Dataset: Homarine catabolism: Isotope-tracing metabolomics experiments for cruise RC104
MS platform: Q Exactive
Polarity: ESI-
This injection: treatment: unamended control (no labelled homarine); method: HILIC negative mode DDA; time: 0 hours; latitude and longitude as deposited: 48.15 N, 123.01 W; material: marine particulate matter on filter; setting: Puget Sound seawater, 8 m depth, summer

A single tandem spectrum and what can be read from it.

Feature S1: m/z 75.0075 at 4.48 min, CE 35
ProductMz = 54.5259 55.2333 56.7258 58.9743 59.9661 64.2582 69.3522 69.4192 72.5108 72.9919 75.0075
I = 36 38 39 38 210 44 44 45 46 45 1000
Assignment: Likely inorganic or metal-containing ion. This scan alone may not settle the call. Confidence 0.78.
